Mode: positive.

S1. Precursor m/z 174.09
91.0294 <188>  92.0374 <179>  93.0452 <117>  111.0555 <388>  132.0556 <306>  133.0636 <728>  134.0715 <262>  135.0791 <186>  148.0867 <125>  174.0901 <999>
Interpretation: Small ions: 134.0715 C7H8N3+, 132.0556 C7H6N3+. Retention 9.1 min.

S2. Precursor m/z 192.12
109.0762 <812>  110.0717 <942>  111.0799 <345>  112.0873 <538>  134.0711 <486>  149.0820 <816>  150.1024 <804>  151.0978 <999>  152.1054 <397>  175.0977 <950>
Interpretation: Not annotated. Retention 9.1 min.

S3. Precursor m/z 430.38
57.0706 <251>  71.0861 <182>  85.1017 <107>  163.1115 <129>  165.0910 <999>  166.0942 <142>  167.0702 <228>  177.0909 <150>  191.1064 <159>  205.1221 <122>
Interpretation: Small ions: 163.1115 C11H15O+, 85.1017 C6H13+, 71.0861 C5H11+. Retention 9.1 min.

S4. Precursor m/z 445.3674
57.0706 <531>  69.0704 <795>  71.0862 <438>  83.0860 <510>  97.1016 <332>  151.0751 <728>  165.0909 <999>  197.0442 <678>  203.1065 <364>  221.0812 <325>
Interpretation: Small ions: 97.1016 C7H13+, 83.0860 C6H11+, 69.0704 C5H9+. Retention 9.1 min.

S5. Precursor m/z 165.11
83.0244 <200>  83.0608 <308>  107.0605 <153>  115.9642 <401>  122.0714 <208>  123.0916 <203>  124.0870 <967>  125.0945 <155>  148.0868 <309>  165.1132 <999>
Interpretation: Small ions: 83.0608 C4H7N2+. Retention 9.2 min.

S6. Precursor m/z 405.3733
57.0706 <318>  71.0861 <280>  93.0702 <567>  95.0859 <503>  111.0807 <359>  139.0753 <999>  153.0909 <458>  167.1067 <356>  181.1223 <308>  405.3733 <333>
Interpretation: Small ions: 111.0807 C7H11O+, 95.0859 C7H11+, 93.0702 C7H9+, 71.0861 C5H11+. Retention 9.2 min.

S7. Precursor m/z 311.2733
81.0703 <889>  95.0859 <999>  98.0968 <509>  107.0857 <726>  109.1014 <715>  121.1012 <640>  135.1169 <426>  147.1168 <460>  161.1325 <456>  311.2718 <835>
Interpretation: Small ions: 161.1325 C12H17+, 109.1014 C8H13+, 107.0857 C8H11+, 98.0968 C6H12N+, 95.0859 C7H11+, 81.0703 C6H9+. Retention 9.2 min.

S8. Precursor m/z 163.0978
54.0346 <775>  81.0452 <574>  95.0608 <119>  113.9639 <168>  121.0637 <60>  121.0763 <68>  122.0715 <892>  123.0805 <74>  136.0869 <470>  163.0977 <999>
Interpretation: Small ions: 136.0869 C7H10N3+, 123.0805 C8H11O+, 122.0715 C6H8N3+, 121.0763 C7H9N2+, 95.0608 C5H7N2+, 81.0452 C4H5N2+. Retention 9.2 min.

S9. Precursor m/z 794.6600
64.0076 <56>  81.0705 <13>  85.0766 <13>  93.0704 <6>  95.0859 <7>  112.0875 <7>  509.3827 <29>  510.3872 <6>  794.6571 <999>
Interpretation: Small ions: 112.0875 C5H10N3+, 95.0859 C7H11+, 93.0704 C7H9+, 85.0766 C4H9N2+. Retention 9.2 min.

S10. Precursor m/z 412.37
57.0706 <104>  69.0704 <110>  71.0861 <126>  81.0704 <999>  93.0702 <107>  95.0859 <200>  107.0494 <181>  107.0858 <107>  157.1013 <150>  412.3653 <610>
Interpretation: Small ions: 157.1013 C12H13+, 107.0858 C8H11+, 107.0494 C7H7O+, 95.0859 C7H11+, 93.0702 C7H9+, 81.0704 C6H9+, 71.0861 C5H11+, 69.0704 C5H9+. Retention 9.2 min.

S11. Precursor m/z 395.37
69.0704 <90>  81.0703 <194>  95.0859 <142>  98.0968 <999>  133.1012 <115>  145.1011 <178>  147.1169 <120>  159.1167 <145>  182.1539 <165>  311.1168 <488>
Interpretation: Small ions: 159.1167 C12H15+, 145.1011 C11H13+, 98.0968 C6H12N+, 95.0859 C7H11+, 81.0703 C6H9+, 69.0704 C5H9+. Retention 9.2 min.

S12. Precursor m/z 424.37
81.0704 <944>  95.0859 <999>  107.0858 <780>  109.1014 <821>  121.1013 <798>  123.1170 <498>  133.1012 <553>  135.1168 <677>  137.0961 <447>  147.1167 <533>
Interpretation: Small ions: 137.0961 C9H13O+, 109.1014 C8H13+, 107.0858 C8H11+, 95.0859 C7H11+, 81.0704 C6H9+. Retention 9.2 min.

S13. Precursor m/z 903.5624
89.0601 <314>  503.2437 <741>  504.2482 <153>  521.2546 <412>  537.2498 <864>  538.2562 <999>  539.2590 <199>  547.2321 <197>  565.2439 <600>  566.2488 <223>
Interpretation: Small ions: 89.0601 C4H9O2+. Commonly read as 89.0601 (polyethylene glycol unit), though other structures fit. Retention 9.2 min.

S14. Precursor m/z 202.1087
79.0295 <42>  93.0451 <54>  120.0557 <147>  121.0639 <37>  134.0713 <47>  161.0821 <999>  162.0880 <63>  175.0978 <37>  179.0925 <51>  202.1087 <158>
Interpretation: Small ions: 161.0821 C8H9N4+, 120.0557 C6H6N3+, 93.0451 C5H5N2+. Retention 9.2 min.

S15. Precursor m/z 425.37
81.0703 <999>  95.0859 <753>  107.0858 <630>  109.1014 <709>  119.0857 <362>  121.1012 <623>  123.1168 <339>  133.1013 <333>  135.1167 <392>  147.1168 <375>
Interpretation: Small ions: 119.0857 C9H11+, 109.1014 C8H13+, 107.0858 C8H11+, 95.0859 C7H11+, 81.0703 C6H9+. Retention 9.2 min.

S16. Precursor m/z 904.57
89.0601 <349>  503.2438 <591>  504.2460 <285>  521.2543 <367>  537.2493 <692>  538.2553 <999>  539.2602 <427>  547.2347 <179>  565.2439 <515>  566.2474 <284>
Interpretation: Best ion formula, uncertain: C55H75N4O7+. What was isolated is the M+1 isotope of that ion. Estimated probability 0.60. Retention 9.3 min.

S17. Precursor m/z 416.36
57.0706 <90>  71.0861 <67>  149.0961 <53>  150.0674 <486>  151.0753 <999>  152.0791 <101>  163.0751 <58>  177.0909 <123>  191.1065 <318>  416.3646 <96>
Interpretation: Small ions: 149.0961 C10H13O+, 71.0861 C5H11+. Retention 9.3 min.

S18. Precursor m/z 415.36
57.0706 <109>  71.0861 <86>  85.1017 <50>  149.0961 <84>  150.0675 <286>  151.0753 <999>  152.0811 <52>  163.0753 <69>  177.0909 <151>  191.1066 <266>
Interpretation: Small ions: 149.0961 C10H13O+, 85.1017 C6H13+, 71.0861 C5H11+. Retention 9.3 min.

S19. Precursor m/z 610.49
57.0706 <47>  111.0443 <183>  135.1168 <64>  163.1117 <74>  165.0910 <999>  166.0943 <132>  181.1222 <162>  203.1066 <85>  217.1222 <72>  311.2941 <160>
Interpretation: Small ions: 163.1117 C11H15O+, 111.0443 C6H7O2+. Retention 9.4 min.

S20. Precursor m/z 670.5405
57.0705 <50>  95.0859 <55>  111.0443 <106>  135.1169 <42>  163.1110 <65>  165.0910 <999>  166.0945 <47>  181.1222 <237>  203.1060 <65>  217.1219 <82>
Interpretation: Small ions: 111.0443 C6H7O2+, 95.0859 C7H11+. Retention 9.4 min.

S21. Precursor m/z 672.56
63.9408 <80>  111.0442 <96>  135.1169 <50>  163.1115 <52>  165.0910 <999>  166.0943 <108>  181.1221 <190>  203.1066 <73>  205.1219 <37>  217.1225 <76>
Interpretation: Small ions: 163.1115 C11H15O+, 111.0442 C6H7O2+. Retention 9.4 min.

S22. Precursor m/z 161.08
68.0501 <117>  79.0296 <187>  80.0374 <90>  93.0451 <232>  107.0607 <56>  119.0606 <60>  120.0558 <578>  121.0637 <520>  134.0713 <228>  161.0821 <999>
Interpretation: Small ions: 107.0607 C6H7N2+, 93.0451 C5H5N2+, 79.0296 C4H3N2+, 68.0501 C4H6N+. Retention 9.4 min.

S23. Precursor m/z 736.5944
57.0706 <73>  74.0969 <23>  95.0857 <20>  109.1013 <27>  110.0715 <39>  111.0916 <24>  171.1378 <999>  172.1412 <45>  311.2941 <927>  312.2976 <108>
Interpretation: Small ions: 171.1378 C10H19O2+. Retention 9.4 min.

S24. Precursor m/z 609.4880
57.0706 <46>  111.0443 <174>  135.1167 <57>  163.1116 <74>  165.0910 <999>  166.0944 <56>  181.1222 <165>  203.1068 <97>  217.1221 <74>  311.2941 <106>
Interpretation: Small ions: 163.1116 C11H15O+, 111.0443 C6H7O2+. Retention 9.4 min.

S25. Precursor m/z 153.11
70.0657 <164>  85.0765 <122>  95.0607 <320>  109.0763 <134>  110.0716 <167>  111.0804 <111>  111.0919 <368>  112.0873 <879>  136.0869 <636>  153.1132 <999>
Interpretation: Small ions: 85.0765 C4H9N2+, 70.0657 C4H8N+. Commonly read as 70.0657 (proline immonium), though other structures fit. Retention 9.4 min.

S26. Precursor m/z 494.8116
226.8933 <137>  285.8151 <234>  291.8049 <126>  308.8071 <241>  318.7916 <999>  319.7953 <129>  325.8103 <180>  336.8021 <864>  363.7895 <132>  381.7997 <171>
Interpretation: Reads as inorganic or metal-containing ion. Estimated probability 0.80. Retention 9.4 min.

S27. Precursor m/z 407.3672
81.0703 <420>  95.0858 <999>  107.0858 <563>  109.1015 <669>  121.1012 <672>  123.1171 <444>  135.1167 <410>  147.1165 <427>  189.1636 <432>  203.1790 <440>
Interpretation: Small ions: 109.1015 C8H13+, 107.0858 C8H11+, 95.0858 C7H11+, 81.0703 C6H9+. Retention 9.4 min.

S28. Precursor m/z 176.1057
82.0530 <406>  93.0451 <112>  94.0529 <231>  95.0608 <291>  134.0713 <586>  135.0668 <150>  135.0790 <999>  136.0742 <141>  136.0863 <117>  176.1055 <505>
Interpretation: Small ions: 135.0668 C6H7N4+, 134.0713 C7H8N3+. Retention 9.4 min.

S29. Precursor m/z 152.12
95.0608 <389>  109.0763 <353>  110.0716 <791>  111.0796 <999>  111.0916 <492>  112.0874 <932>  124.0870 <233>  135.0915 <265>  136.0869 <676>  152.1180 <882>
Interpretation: Small ions: 136.0869 C7H10N3+, 135.0915 C8H11N2+, 124.0870 C6H10N3+, 112.0874 C5H10N3+, 111.0916 C6H11N2+, 110.0716 C5H8N3+, 109.0763 C6H9N2+, 95.0608 C5H7N2+. Commonly read as 110.0716 (histidine immonium), though other structures fit. Retention 9.5 min.

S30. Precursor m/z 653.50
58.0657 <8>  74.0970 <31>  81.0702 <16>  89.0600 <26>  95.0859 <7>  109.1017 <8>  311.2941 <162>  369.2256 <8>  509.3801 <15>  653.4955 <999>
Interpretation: Small ions: 89.0600 C4H9O2+, 81.0702 C6H9+. Commonly read as 89.0600 (polyethylene glycol unit), though other structures fit. Retention 9.5 min.

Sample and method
Sample origin: Euphorbiaceae
Acquired on: Q-Exactive Plus
Study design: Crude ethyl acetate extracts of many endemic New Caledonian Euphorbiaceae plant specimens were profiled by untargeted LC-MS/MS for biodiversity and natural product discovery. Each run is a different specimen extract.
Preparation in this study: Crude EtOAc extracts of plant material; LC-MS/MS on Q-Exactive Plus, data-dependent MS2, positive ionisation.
Extract: ethyl acetate
Material: plant crude extract
Method: Q-Exactive Plus, ddMS2, positive mode
Setting: New Caledonia
Study: New Caledonian Euphorbiaceae part2
